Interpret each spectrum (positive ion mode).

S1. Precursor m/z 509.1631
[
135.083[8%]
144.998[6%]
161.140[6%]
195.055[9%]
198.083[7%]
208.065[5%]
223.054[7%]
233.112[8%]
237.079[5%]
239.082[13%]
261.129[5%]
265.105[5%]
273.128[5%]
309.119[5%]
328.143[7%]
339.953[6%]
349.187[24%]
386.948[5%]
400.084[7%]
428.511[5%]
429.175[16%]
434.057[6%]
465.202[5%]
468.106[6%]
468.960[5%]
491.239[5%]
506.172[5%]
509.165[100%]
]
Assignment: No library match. No formula scored well. By mass alone: 161.140 C6H17N4O+. Observed at 2.3 min.

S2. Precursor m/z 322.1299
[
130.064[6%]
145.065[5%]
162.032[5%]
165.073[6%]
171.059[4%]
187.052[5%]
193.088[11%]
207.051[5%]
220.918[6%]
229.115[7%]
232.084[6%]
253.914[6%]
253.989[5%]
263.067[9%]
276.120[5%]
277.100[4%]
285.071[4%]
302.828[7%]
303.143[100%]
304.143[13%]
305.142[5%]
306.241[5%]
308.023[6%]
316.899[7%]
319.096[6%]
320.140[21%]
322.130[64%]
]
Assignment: Tentative composition C17H16N5O2+. This scan alone may not settle the call. Observed at 2.2 min.

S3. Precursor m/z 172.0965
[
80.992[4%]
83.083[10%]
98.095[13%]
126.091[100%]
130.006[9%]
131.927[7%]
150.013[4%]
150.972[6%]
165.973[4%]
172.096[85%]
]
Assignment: Ion C8H14NO3+, likely [M+H]+ of C8H13NO3; structure open. Likely class: Carboxylic acids and derivatives. This scan alone may not settle the call. Confidence 0.90. Observed at 2.3 min.
Assigned peaks: 126.091 = C7H12NO+ loss of CH2O2 | 172.096 = C8H14NO3+ (precursor)

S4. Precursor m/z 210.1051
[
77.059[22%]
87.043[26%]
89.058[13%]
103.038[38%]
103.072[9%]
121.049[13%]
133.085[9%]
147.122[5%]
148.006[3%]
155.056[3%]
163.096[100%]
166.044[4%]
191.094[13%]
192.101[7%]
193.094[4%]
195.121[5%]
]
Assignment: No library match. No formula scored well. Observed at 1.0 min.

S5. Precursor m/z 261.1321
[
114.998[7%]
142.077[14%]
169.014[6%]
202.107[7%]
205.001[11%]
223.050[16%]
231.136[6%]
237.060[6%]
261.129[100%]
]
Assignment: Tentative composition C10H22NaO6+. Another ion of the same compound would help confirm this. Observed at 1.5 min.

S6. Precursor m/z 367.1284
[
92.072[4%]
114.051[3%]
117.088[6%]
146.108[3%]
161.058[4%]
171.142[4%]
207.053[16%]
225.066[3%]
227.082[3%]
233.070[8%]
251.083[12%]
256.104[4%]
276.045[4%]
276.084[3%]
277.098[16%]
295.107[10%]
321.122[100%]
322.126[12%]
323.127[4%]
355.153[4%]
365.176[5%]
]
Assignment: Tentative composition C20H19N2O5+. This scan alone may not settle the call. Confidence 0.80. Observed at 2.2 min.
Assigned peaks: 207.053 = C10H9NO4+• | 233.070 = C15H9N2O+ | 277.098 = C17H13N2O2+ loss of C3H6O3 | 295.107 = C17H15N2O3+ loss of C3H4O2 | 321.122 = C19H17N2O3+ loss of CH2O2

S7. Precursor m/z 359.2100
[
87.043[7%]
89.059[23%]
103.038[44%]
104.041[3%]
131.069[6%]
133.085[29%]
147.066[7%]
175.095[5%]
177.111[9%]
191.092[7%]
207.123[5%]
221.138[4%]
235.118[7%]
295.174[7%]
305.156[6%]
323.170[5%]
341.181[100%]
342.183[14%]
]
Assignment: Probably not a sample metabolite as such: magnesium adduct ion, MgC17H35O4S+. Confidence 0.81. Observed at 2.4 min.

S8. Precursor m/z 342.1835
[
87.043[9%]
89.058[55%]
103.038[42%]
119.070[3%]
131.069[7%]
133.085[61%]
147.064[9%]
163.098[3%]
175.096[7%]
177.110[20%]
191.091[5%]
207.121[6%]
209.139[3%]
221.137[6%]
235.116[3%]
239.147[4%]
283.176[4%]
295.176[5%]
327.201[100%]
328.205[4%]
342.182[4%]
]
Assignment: Probably not a sample metabolite as such: magnesium adduct ion, MgC18H28N3S+. Confidence 0.64. Observed at 2.4 min.

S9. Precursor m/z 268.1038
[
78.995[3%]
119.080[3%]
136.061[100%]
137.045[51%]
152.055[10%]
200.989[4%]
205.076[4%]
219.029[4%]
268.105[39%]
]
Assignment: Likely Adenosine, Nc1ncnc2c1ncn2C1OC(CO)C(O)C1O (C10H13N5O4, [M+H]+). Confidence 0.89. Observed at 0.5 min.
Assigned peaks: 137.045 = C5H5N4O+ | 268.105 = C10H14N5O4+ (precursor)
Ranked candidates for C10H13N5O4 [M+H]+: Adenosine, Nc1ncnc2c1ncn2C1OC(CO)C(O)C1O: 0.89 | not listed: 0.11

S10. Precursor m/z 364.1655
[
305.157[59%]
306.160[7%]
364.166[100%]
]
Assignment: Tentative composition C21H22N3O3+. This scan alone may not settle the call. Observed at 2.4 min.

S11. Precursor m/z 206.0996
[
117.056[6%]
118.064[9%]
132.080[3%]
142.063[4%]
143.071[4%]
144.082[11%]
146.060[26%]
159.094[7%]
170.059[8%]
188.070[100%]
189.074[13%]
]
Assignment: [M+H]+ of C11H12N2O2; best candidate, uncertain: Tryptophan, NC(Cc1c[nH]c2ccccc12)C(=O)O. What was isolated is the M+1 isotope of that ion. Confidence 0.66. Observed at 1.7 min.

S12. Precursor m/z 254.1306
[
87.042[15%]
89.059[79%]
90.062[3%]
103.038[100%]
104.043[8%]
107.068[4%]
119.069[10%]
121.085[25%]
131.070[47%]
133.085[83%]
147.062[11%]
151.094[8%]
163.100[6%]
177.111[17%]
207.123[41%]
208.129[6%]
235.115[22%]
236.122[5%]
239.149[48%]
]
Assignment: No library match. No formula scored well. Observed at 2.0 min.

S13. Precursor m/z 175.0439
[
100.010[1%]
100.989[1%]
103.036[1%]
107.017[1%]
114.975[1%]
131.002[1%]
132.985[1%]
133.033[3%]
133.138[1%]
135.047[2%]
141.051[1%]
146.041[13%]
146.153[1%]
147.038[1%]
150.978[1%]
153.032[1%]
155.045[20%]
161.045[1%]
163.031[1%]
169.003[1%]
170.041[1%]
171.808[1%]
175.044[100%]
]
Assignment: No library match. No formula scored well. Precursor loses C2H2O to 133.033. Observed at 2.3 min.

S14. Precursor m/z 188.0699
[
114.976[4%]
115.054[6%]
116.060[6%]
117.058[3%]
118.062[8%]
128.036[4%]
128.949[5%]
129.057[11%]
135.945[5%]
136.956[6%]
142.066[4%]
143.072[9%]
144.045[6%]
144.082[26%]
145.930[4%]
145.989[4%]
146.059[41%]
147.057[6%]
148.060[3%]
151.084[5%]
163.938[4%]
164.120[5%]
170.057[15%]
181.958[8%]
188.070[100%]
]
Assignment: The ion is C11H10NO2+. Observed at 1.8 min.

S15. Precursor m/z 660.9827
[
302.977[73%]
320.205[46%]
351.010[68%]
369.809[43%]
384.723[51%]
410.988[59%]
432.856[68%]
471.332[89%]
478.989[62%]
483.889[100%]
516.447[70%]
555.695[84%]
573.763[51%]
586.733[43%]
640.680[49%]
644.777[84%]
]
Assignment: Reads as inorganic or metal-containing ion. Confidence 0.65. Observed at 1.3 min.

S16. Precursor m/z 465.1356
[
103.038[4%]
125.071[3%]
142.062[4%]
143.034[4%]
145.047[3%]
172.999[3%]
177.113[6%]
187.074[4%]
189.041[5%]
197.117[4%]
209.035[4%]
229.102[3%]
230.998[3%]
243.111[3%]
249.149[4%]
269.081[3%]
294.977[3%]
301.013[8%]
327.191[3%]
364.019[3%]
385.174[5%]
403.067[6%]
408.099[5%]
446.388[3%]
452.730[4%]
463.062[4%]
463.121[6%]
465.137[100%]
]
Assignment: Tentative composition C20H26NaO11+. This scan alone may not settle the call. Observed at 2.2 min.

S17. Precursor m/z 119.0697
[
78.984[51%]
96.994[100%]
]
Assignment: Tentative composition C5H11O3+. This scan alone may not settle the call. Observed at 0.6 min.

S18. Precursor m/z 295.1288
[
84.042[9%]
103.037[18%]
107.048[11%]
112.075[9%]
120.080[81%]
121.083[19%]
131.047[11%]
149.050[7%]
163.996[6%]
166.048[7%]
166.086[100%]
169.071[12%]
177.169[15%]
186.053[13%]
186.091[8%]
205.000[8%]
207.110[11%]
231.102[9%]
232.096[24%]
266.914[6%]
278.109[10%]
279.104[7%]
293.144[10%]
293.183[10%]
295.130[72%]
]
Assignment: Likely Glutamylphenylalanine, NC(CCC(=O)NC(Cc1ccccc1)C(=O)O)C(=O)O (C14H18N2O5, [M+H]+). Confidence 0.84. Observed at 2.1 min.
Assigned peaks: 107.048 = C7H7O+ | 112.075 = C6H10NO+ | 120.080 = C8H10N+ phenylalanine immonium | 166.086 = C9H12NO2+ from *NC(Cc1ccccc1)C(=O)O | 186.091 = C12H12NO+ | 232.096 = C13H14NO3+ loss of CH5NO2 | 295.130 = C14H19N2O5+ (precursor)
Ranked candidates for C14H18N2O5 [M+H]+: Glutamylphenylalanine, NC(CCC(=O)NC(Cc1ccccc1)C(=O)O)C(=O)O: 0.84 | not listed: 0.16

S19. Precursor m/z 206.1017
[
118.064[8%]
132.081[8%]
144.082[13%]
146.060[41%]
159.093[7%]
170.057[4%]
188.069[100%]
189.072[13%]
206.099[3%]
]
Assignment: Tentative composition C11H13N2O2+. What was isolated is the M+1 isotope of that ion. Observed at 1.7 min.

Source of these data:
Sample origin: Homo sapiens
MS platform: maXis impact HD
Preparation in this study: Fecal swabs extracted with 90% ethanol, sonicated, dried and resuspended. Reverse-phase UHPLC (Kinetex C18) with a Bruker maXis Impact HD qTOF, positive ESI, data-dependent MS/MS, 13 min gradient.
Extract: 90% ethanol-water
Material: stool (fecal swab)
Method: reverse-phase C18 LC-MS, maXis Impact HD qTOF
Study: American Gut Phase 1 - Metabolomics
Repository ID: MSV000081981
